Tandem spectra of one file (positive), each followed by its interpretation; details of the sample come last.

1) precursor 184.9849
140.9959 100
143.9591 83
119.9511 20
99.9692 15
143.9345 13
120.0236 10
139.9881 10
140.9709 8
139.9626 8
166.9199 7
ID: Reads as inorganic or metal-containing ion. RT = 209 s

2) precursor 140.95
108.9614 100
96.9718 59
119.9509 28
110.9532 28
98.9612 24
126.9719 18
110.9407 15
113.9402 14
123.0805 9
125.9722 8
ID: Reads as inorganic or metal-containing ion. RT = 227 s

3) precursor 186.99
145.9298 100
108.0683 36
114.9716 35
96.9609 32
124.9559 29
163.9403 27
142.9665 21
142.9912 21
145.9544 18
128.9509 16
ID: Reads as inorganic or metal-containing ion. RT = 262 s

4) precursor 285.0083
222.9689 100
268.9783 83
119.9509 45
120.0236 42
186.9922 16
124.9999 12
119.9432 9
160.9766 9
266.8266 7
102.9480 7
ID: Reads as inorganic or metal-containing ion. RT = 268 s

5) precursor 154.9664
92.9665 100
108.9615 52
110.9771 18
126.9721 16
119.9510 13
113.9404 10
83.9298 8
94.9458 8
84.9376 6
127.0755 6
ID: Reads as inorganic or metal-containing ion. RT = 210 s

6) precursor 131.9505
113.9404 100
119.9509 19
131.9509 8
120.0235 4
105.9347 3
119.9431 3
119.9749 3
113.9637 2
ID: Reads as inorganic or metal-containing ion. RT = 247 s

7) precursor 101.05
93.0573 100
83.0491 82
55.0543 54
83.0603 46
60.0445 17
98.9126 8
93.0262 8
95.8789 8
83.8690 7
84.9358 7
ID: Not annotated. RT = 250 s

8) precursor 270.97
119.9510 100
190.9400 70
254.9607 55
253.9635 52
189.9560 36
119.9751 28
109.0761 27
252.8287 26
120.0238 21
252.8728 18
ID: Reads as inorganic or metal-containing ion. RT = 223 s

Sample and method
Source given for the study: environmental samples
Instrument: LTQ Orbitrap Velos Pro
Run details: health: hydraulic fracturing unimpacted; material: stream water; time: day 0; treatment: DBNPA biocide; microcosm type: biotic; setting: East Elk stream
Dataset: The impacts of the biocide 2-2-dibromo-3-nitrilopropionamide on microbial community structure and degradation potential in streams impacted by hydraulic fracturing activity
